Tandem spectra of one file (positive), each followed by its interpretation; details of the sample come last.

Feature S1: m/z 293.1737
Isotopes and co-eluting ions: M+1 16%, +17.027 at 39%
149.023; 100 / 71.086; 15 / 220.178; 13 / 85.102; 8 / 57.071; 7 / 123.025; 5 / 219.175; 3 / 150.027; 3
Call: Tentatively 2-nonoxycarbonylbenzoic acid, CCCCCCCCCOC(=O)c1ccccc1C(=O)O or a related isomer (C17H24O4, [M+H]+). Estimated probability 0.52. Elutes at 16.0 min. CE 30.
Chance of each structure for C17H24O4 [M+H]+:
18% monoisononyl phthalate, CC(C)CCCCCCOC(=O)c1ccccc1C(=O)O
17% 2-nonoxycarbonylbenzoic acid, CCCCCCCCCOC(=O)c1ccccc1C(=O)O
65% not listed
Assigned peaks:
149.023: C8H5O3+
85.102: C6H13+
71.086: C5H11+
57.071: C4H9+

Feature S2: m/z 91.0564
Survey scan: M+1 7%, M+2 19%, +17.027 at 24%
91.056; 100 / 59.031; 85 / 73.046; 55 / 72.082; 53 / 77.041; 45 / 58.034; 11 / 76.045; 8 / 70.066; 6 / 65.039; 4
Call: Losses from the precursor: H2O to 73.046, CH4O to 59.031. No formula scored well. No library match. Elutes at 16.0 min. CE 30.

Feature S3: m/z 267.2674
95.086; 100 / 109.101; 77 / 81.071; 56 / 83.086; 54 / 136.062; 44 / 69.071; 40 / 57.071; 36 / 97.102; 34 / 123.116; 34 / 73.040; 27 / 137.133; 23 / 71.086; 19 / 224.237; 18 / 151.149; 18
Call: Tentatively the lipid FOH 18:2 (C18H34O, [M+H]+). Estimated probability 0.51. Elutes at 16.0 min. CE 30.
Assigned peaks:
151.149: C11H19+
137.133: C10H17+
123.116: C9H15+
109.101: C8H13+
97.102: C7H13+
95.086: C7H11+
83.086: C6H11+
81.071: C6H9+
71.086: C5H11+
69.071: C5H9+
57.071: C4H9+

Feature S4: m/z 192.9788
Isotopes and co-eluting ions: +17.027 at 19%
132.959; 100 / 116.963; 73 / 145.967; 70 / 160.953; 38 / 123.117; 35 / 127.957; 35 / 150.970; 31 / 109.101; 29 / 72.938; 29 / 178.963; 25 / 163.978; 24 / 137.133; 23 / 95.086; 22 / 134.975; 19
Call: Likely inorganic or metal-containing ion. Estimated probability 0.80. Elutes at 16.0 min. CE 30.

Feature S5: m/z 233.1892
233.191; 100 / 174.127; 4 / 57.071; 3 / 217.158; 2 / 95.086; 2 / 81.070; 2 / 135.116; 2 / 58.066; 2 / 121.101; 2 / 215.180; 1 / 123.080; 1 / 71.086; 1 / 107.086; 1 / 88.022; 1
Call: Composition C16H25O+; not identified further. Estimated probability 0.93. Elutes at 16.0 min. CE 30.
Chance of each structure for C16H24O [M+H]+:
36% 1-(2,6,6-Trimethyl-2-cyclohexen-1-yl)-1,6-heptadien-3-one, C=CCCC(=O)C=CC1C(C)=CCCC1(C)C
17% 1-(2,6,6-trimethylcyclohex-2-en-1-yl)hepta-1,4-dien-3-one, CCC=CC(=O)C=CC1C(C)=CCCC1(C)C
7% C=C1CCC2C(=O)C2(C)CCC2C1CC2(C)C
40% not listed
Assigned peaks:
233.191: C16H25O+ (precursor)
215.180: C16H23+ (H2O lost)
123.080: C8H11O+
121.101: C9H13+
107.086: C8H11+
95.086: C7H11+
81.070: C6H9+
71.086: C5H11+
57.071: C4H9+

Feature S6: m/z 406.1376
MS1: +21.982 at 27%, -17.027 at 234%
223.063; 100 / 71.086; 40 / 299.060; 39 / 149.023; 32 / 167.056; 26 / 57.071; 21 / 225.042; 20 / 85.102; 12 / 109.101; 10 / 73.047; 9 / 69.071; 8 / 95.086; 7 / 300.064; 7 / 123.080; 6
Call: Likely siloxane background ion. Estimated probability 0.95. Elutes at 16.0 min. CE 30.

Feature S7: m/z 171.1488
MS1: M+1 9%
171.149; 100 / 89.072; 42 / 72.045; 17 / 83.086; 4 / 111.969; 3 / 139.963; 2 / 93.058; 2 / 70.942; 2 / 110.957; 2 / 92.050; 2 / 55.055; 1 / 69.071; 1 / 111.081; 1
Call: Tentatively 3-Cyclohexyl-1,1-dimethylurea, CN(C)C(=O)NC1CCCCC1 (C9H18N2O, [M+H]+). Estimated probability 0.65. Elutes at 16.1 min. CE 30.
Chance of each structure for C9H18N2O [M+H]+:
65% 3-Cyclohexyl-1,1-dimethylurea, CN(C)C(=O)NC1CCCCC1
35% not listed
Assigned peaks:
171.149: C9H19N2O+ (precursor)
89.072: C3H9N2O+ (C6H10 lost)
83.086: C6H11+ (C3H8N2O lost)
72.045: C3H6NO+ (C6H13N lost)

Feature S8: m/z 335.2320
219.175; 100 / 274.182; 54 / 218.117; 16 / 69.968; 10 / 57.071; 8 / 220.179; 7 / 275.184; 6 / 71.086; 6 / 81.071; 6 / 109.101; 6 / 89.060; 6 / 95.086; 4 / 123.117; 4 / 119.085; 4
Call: Ion formula probably C19H31N2O3+. Another ion of the same compound would help confirm this. Estimated probability 0.51. Elutes at 16.1 min. CE 30.
Assigned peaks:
274.182: C17H24NO2+ (C2H7NO lost)
219.175: C15H23O+
109.101: C8H13+
95.086: C7H11+
81.071: C6H9+
71.086: C5H11+
57.071: C4H9+

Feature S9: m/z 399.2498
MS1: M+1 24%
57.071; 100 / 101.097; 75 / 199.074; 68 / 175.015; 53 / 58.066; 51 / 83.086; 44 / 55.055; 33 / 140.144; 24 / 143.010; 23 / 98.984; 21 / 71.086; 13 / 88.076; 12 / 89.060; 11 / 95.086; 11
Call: Tentatively Tri(butoxyethyl)phosphate, CCCCOCCOP(=O)(OCCOCCCC)OCCOCCCC (C18H39O7P, [M+H]+). Likely class: Organic phosphoric acids and derivatives. Estimated probability 0.58. Elutes at 16.1 min. CE 30.
Chance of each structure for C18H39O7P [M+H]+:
58% Tri(butoxyethyl)phosphate, CCCCOCCOP(=O)(OCCOCCCC)OCCOCCCC
5% tris[2-(2-methylpropoxy)ethyl] phosphate, CC(C)COCCOP(=O)(OCCOCC(C)C)OCCOCC(C)C
3% tris(2-butan-2-yloxyethyl) phosphate, CCC(C)OCCOP(=O)(OCCOC(C)CC)OCCOC(C)CC
34% not listed
Assigned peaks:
199.074: C6H16O5P+
143.010: C2H8O5P+
101.097: C6H13O+
98.984: H4O4P+
95.086: C7H11+
89.060: C4H9O2+
83.086: C6H11+
71.086: C5H11+
57.071: C4H9+
55.055: C4H7+

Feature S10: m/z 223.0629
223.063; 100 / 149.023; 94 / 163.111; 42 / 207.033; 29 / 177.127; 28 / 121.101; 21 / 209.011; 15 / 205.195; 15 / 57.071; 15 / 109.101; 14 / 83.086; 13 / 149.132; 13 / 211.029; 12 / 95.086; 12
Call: Small ions: 95.086 C7H11+, 83.086 C6H11+. No formula scored well. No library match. Elutes at 16.1 min. CE 30.

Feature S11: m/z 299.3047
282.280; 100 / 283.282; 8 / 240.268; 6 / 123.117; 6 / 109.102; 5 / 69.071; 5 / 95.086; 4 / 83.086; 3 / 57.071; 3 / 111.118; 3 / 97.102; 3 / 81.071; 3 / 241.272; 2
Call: Tentatively N-(2-aminoethyl)hexadecanamide, CCCCCCCCCCCCCCCC(=O)NCCN or a related isomer (C18H38N2O, [M+H]+). Estimated probability 0.57. Elutes at 16.1 min. CE 30.
Chance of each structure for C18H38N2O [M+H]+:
57% N-(2-aminoethyl)hexadecanamide, CCCCCCCCCCCCCCCC(=O)NCCN
43% not listed
Assigned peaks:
282.280: C18H36NO+ (NH3 lost)
123.117: C9H15+
109.102: C8H13+
95.086: C7H11+
69.071: C5H9+

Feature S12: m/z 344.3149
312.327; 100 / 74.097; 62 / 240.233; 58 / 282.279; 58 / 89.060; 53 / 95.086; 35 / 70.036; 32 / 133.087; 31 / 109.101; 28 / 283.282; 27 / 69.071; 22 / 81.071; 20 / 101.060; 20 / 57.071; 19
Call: Composition C20H42NO3+; not identified further. Estimated probability 0.98. Elutes at 16.1 min. CE 30.
Assigned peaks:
240.233: C15H30NO+
109.101: C8H13+
101.060: C5H9O2+
95.086: C7H11+
81.071: C6H9+
74.097: C4H12N+
69.071: C5H9+
57.071: C4H9+

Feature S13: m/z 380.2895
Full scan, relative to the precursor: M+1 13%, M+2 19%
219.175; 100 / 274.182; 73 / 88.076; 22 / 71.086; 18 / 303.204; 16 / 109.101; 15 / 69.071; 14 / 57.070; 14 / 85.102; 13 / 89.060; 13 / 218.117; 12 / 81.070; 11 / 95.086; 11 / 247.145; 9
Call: Small ions: 109.101 C8H13+, 95.086 C7H11+, 89.060 C4H9O2+, 88.076 C4H10NO+, 85.102 C6H13+, 81.070 C6H9+, 71.086 C5H11+, 57.070 C4H9+. No formula scored well. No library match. Elutes at 16.1 min. CE 30.

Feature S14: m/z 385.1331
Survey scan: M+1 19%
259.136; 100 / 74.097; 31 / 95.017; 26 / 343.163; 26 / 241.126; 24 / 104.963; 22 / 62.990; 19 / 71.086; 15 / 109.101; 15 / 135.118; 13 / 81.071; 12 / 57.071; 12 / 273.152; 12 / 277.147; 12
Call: Small ions: 135.118 C10H15+, 109.101 C8H13+, 81.071 C6H9+, 74.097 C4H12N+, 71.086 C5H11+. No formula scored well. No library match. Elutes at 16.1 min. CE 30.

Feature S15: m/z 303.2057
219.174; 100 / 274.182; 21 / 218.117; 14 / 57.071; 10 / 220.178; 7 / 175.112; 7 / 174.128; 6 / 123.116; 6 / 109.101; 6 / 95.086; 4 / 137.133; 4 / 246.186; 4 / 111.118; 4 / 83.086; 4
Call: Small ions: 174.128 C12H16N+, 109.101 C8H13+. Tentative formulas, best first: C18H27N2O2+ (score 0.41, explains 65%). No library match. Elutes at 16.1 min. CE 30.

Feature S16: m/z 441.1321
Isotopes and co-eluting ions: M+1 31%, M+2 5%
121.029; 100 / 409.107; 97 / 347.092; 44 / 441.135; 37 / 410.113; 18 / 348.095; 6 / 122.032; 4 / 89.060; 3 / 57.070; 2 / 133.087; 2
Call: Ion formula probably C27H21O6+. Estimated probability 0.51. Elutes at 16.1 min. CE 30.
Assigned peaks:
441.135: C27H21O6+ (precursor)
347.092: C21H15O5+ (C6H6O lost)
121.029: C7H5O2+

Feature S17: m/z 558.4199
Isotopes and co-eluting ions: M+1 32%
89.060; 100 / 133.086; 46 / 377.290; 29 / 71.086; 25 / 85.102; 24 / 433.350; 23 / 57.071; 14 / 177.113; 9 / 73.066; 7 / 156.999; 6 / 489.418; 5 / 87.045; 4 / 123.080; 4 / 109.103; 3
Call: Tentatively CCCCCCCCCOCCOCCOCCOCCOCCOCCOCCOCCOCCO (C27H56O10, [M+NH4]+). Estimated probability 0.52. Elutes at 16.1 min. CE 30.
Chance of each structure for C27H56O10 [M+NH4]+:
52% CCCCCCCCCOCCOCCOCCOCCOCCOCCOCCOCCOCCO
48% not listed
Assigned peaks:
177.113: C8H17O4+
156.999: C2H5O8+
133.086: C6H13O3+
89.060: C4H9O2+
87.045: C4H7O2+
85.102: C6H13+
73.066: C4H9O+
71.086: C5H11+
57.071: C4H9+

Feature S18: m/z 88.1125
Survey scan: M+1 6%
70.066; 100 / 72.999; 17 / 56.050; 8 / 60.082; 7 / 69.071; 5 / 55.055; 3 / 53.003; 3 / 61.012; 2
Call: No formula scored well. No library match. Elutes at 16.1 min. CE 30.

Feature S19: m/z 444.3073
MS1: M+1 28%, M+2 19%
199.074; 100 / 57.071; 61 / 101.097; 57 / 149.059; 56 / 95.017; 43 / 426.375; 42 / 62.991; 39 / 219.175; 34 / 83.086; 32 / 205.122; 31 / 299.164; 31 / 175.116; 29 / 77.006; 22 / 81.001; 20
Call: Ion C20H47NO7P+, likely [M+NH4]+ of C20H43O7P; structure open. This scan alone may not settle the call. Estimated probability 0.82. Elutes at 16.1 min. CE 30.
Assigned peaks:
219.175: C15H23O+
205.122: C13H17O2+
199.074: C6H16O5P+
149.059: C9H9O2+
101.097: C6H13O+
83.086: C6H11+
57.071: C4H9+

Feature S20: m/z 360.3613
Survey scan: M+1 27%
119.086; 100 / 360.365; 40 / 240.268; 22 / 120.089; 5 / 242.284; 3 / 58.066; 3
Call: Tentatively (4-ethylphenyl)methyl-dimethyl-tetradecylazanium, CCCCCCCCCCCCCC[N+](C)(C)Cc1ccc(CC)cc1 or a related isomer (C25H46N, [M]+). Likely class: Benzene and substituted derivatives. Estimated probability 0.62. Elutes at 16.1 min. CE 30.
Chance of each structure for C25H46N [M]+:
62% (4-ethylphenyl)methyl-dimethyl-tetradecylazanium, CCCCCCCCCCCCCC[N+](C)(C)Cc1ccc(CC)cc1
38% not listed
Assigned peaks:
360.365: C25H46N+ (precursor)
119.086: C9H11+

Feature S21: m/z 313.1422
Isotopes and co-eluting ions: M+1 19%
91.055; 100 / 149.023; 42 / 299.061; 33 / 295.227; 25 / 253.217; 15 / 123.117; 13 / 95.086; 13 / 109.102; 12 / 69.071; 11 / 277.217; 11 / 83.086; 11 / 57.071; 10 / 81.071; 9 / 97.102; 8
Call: Tentatively Benzyl butyl phthalate, CCCCOC(=O)c1ccccc1C(=O)OCc1ccccc1 or a related isomer (C19H20O4, [M+H]+). Estimated probability 0.58. Elutes at 16.1 min. CE 30.
Chance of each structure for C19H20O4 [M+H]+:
58% Benzyl butyl phthalate, CCCCOC(=O)c1ccccc1C(=O)OCc1ccccc1
42% not listed
Assigned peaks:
149.023: C8H5O3+
123.117: C9H15+
109.102: C8H13+
97.102: C7H13+
95.086: C7H11+
91.055: C7H7+
83.086: C6H11+
81.071: C6H9+
69.071: C5H9+
57.071: C4H9+

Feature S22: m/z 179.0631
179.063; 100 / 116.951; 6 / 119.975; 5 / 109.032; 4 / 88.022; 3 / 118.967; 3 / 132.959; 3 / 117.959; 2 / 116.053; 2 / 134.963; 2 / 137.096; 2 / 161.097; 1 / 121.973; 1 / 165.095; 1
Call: No formula scored well. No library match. Elutes at 16.1 min. CE 30.

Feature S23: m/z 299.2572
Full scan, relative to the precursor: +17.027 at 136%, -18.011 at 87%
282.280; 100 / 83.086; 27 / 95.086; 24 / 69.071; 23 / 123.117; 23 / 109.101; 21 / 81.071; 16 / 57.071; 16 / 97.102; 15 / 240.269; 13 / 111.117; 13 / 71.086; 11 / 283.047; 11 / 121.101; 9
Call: Ion C18H35O3+, likely [M+H]+ of C18H34O3; structure open. Estimated probability 0.80. Elutes at 16.2 min. CE 30.
Assigned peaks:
123.117: C9H15+
121.101: C9H13+
111.117: C8H15+
109.101: C8H13+
97.102: C7H13+
95.086: C7H11+
83.086: C6H11+
81.071: C6H9+
71.086: C5H11+
69.071: C5H9+
57.071: C4H9+

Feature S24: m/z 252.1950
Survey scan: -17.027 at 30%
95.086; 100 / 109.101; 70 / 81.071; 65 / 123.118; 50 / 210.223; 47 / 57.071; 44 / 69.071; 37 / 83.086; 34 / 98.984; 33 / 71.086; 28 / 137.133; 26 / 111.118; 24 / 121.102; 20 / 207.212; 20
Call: Ion C15H26NO2+, likely [M+NH4]+ of C15H22O2; structure open. Estimated probability 0.74. Elutes at 16.2 min. CE 30.
Assigned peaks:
137.133: C10H17+
123.118: C9H15+
121.102: C9H13+
111.118: C8H15+
109.101: C8H13+
95.086: C7H11+
83.086: C6H11+
81.071: C6H9+
71.086: C5H11+
69.071: C5H9+
57.071: C4H9+

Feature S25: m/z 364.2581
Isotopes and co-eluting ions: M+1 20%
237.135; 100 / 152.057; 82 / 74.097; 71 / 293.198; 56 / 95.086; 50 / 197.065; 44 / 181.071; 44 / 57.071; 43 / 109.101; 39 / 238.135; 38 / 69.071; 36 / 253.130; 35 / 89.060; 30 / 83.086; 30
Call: Small ions: 109.101 C8H13+, 95.086 C7H11+, 89.060 C4H9O2+, 83.086 C6H11+, 74.097 C4H12N+. Commonly read as 89.060 (polyethylene glycol unit), though other structures fit. No formula scored well. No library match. Elutes at 16.2 min. CE 30.

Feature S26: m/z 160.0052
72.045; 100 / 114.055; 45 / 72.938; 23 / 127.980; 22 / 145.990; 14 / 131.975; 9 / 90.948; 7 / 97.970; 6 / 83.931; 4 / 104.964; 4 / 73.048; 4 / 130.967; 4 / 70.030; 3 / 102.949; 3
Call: Likely inorganic or metal-containing ion. Estimated probability 0.80. Elutes at 16.2 min. CE 30.

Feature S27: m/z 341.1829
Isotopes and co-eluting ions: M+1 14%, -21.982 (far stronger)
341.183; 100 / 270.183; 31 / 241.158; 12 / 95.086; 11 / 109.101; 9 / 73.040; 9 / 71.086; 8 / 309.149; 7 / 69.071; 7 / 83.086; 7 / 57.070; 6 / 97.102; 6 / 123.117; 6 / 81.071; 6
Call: Small ions: 109.101 C8H13+, 97.102 C7H13+, 83.086 C6H11+, 81.071 C6H9+, 73.040 C2H5N2O+, 71.086 C5H11+, 57.070 C4H9+. No formula scored well. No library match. Elutes at 16.2 min. CE 30.

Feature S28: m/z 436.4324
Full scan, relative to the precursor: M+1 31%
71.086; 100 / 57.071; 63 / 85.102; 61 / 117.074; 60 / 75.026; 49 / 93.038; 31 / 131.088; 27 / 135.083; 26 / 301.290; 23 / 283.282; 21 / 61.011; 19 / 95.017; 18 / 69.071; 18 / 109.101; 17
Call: Small ions: 109.101 C8H13+, 85.102 C6H13+, 71.086 C5H11+. No formula scored well. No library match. Elutes at 16.2 min. CE 30.

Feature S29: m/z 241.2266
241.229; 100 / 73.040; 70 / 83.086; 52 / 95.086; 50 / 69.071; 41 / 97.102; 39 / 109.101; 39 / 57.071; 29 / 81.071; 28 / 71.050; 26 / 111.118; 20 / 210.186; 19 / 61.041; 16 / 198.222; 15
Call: Ion formula probably C14H29N2O+. Estimated probability 0.76. Elutes at 16.2 min. CE 30.
Assigned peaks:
241.229: C14H29N2O+ (precursor)
210.186: C13H24NO+ (CH5N lost)
198.222: C13H28N+ (HNCO lost)
111.118: C8H15+
109.101: C8H13+
97.102: C7H13+
95.086: C7H11+
83.086: C6H11+
81.071: C6H9+
73.040: C2H5N2O+
71.050: C4H7O+
69.071: C5H9+
57.071: C4H9+

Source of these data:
Species: Homo sapiens
Acquired on: Agilent 6545 QTOF
Sample: extract: 80% methanol; strain: MDA-MB-231; material: breast cancer cells; genotype: KDM2B knockdown (shKDM2B); chromatography: Reversed phase; Agilent InfityLab Poroshell 120 SB-C18 (100 x 2.1mm, 2.7um)
Title: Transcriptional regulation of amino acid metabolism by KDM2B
